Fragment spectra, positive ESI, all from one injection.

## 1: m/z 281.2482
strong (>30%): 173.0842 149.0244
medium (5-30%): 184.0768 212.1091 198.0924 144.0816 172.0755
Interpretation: Ion formula C18H33O2+; adduct and structure open. This scan alone may not settle the call. Much of the strong signal is not assigned to this ion. Observed at 796 s.

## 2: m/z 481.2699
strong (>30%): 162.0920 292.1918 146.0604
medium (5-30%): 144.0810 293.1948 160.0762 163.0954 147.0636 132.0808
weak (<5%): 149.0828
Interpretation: Ion formula probably C28H37N2O5+. Estimated probability 0.71. Observed at 844 s.
Annotated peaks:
  292.1918 C17H26NO3+
  162.0920 C10H12NO+
  160.0762 C10H10NO+
  146.0604 C9H8NO+
  144.0810 C10H10N+
  132.0808 C9H10N+

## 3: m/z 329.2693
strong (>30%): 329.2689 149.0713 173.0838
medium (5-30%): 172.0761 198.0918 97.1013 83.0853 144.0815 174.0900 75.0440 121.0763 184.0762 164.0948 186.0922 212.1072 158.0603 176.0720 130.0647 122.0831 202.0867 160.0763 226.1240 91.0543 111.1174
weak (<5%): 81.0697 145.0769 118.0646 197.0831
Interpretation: Fragments with one fitting formula: 144.0815 C10H10N+, 111.1174 C8H15+, 97.1013 C7H13+, 91.0543 C7H7+, 83.0853 C6H11+, 81.0697 C6H9+, 75.0440 C3H7O2+. Commonly read as 91.0543 (benzyl or tropylium), though other structures fit. Observed at 771 s.

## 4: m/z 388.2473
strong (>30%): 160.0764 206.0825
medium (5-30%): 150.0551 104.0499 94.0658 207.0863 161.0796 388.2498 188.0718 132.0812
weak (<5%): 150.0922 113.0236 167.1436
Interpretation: C21H35NNaO4+; most likely C21H35NO4 as [M+Na]+. No structure assigned. This ion alone may not settle the call. Estimated probability 0.75. Observed at 834 s.
Annotated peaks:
  388.2498 precursor
  206.0825 C11H12NO3+
  188.0718 C11H10NO2+
  167.1436 C11H19O+
  160.0764 C10H10NO+
  150.0922 C9H12NO+
  150.0551 C8H8NO2+
  132.0812 C9H10N+
  113.0236 C5H5O3+
  104.0499 C7H6N+
  94.0658 C6H8N+

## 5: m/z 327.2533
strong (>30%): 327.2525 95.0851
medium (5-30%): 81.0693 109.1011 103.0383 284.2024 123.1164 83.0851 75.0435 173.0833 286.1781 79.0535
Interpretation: Ion formula probably C19H35O4+. Estimated probability 0.85. Observed at 709 s.
Annotated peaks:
  327.2525 precursor
  123.1164 C9H15+
  109.1011 C8H13+
  103.0383 C4H7O3+
  95.0851 C7H11+
  83.0851 C6H11+
  81.0693 C6H9+
  79.0535 C6H7+
  75.0435 C3H7O2+

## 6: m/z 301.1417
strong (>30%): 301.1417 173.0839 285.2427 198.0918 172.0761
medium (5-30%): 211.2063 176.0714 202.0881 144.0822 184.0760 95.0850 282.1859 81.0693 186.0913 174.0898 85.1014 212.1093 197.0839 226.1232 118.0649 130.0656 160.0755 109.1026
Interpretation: Fragments with one fitting formula: 130.0656 C9H8N+, 118.0649 C8H8N+, 85.1014 C6H13+. Commonly read as 130.0656 (indole methylene), though other structures fit. Observed at 783 s.

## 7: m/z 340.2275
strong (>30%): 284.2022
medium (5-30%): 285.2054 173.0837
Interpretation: C22H30NO2+; most likely C22H29NO2 as [M+H]+. No structure assigned. Class: Quinolines and derivatives. Estimated probability 0.70. Observed at 781 s.
Annotated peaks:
  284.2022 C19H26NO+ loss of C3H4O
  173.0837 C11H11NO+•
Candidates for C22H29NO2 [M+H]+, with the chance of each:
  0.12 [3-methyl-2-[(E)-non-2-enyl]quinolin-4-yl] propanoate, CCCCCCC=CCc1nc2ccccc2c(OC(=O)CC)c1C
  0.04 C#CCOCCCCCCCCCc1cc(=O)c2ccccc2n1C (in silico)
  0.84 something else

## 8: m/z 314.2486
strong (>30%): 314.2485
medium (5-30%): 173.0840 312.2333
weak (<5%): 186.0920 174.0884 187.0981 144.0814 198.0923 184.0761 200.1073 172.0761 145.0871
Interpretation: Likely 3-methyl-2-undecyl-1H-quinolin-4-one, CCCCCCCCCCCc1[nH]c2ccccc2c(=O)c1C or a close isomer (C21H31NO, [M+H]+). Estimated probability 0.70. Observed at 787 s.
Annotated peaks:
  314.2485 precursor
  200.1073 C13H14NO+
  186.0920 C12H12NO+
  173.0840 C11H11NO+•
  144.0814 C10H10N+
Candidates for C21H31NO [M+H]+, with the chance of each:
  0.70 3-methyl-2-undecyl-1H-quinolin-4-one, CCCCCCCCCCCc1[nH]c2ccccc2c(=O)c1C
  0.30 something else

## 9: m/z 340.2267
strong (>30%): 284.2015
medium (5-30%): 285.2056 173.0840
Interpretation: C22H30NO2+; most likely C22H29NO2 as [M+H]+. No structure assigned. Class: Quinolines and derivatives. Estimated probability 0.70. Observed at 803 s.
Annotated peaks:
  284.2015 C19H26NO+ loss of C3H4O
  173.0840 C11H11NO+•
Candidates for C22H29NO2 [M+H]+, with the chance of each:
  0.12 [3-methyl-2-[(E)-non-2-enyl]quinolin-4-yl] propanoate, CCCCCCC=CCc1nc2ccccc2c(OC(=O)CC)c1C
  0.04 C#CCOCCCCCCCCCc1cc(=O)c2ccccc2n1C (in silico)
  0.84 something else

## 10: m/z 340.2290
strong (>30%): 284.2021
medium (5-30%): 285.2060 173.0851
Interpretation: C22H30NO2+; most likely C22H29NO2 as [M+H]+. No structure assigned. Estimated probability 0.70. Observed at 804 s.
Annotated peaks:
  284.2021 C19H26NO+ loss of C3H4O
Candidates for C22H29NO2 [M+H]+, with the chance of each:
  0.12 [3-methyl-2-[(E)-non-2-enyl]quinolin-4-yl] propanoate, CCCCCCC=CCc1nc2ccccc2c(OC(=O)CC)c1C
  0.04 C#CCOCCCCCCCCCc1cc(=O)c2ccccc2n1C (in silico)
  0.84 something else

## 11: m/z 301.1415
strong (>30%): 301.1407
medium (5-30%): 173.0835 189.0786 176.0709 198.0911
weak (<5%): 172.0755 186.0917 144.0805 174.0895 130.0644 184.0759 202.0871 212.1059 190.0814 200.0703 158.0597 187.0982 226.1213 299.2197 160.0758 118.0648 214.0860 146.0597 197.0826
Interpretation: Likely calcium adduct ion: CaC10H26N2O4Na+. Estimated probability 0.57. Observed at 750 s.

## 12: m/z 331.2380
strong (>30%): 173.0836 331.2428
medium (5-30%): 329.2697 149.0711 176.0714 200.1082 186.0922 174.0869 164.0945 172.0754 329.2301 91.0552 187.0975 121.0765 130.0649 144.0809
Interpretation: Tentative formulas, best first: C20H31N2O2+ (76% of fragment height). Top candidate: [M+H]+ of C20H30N2O2. If C20H31N2O2+: peaks explained: 200.1082 C13H14NO+, 186.0922 C12H12NO+, 176.0714 C10H10NO2+, 172.0754 C11H10NO+, 149.0711 C8H9N2O+, 144.0809 C10H10N+, 130.0649 C9H8N+, 121.0765 C7H9N2+, 91.0552 C7H7+. Observed at 782 s.

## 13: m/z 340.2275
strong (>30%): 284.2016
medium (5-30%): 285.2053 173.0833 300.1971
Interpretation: C22H30NO2+; most likely C22H29NO2 as [M+H]+. No structure assigned. Class: Quinolines and derivatives. Estimated probability 0.70. Observed at 778 s.
Annotated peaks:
  300.1971 C19H26NO2+ loss of C3H4
  284.2016 C19H26NO+ loss of C3H4O
  173.0833 C11H11NO+•
Candidates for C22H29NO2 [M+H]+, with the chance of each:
  0.12 [3-methyl-2-[(E)-non-2-enyl]quinolin-4-yl] propanoate, CCCCCCC=CCc1nc2ccccc2c(OC(=O)CC)c1C
  0.04 C#CCOCCCCCCCCCc1cc(=O)c2ccccc2n1C (in silico)
  0.84 something else

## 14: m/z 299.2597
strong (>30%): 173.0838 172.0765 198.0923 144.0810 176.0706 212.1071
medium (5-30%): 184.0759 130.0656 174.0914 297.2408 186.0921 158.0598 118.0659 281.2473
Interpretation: Neutral losses: H2O to 281.2473. Observed at 798 s.

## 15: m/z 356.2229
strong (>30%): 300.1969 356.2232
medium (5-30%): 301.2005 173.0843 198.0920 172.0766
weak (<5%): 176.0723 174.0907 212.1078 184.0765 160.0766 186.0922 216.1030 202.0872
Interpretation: Ion formula probably C22H30NO3+. Class: Quinolines and derivatives. Estimated probability 0.81. Observed at 789 s.
Annotated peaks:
  356.2232 precursor
  300.1969 C19H26NO2+ loss of C3H4O
  198.0920 C13H12NO+
  174.0907 C11H12NO+
  172.0766 C11H10NO+

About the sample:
Source: Burkholderia thailandensis
Mass spectrometer: impact II
Study design: Reference dataset of bacterial culture extracts contributed to the microbeMASST library. It includes Burkholderia thailandensis isolates grown in culture and Vibrio coralliilyticus and Pseudoalteromonas strains isolated from coral. Culture medium blanks are included.
Sample metadata: material: bacterial culture extract
MassIVE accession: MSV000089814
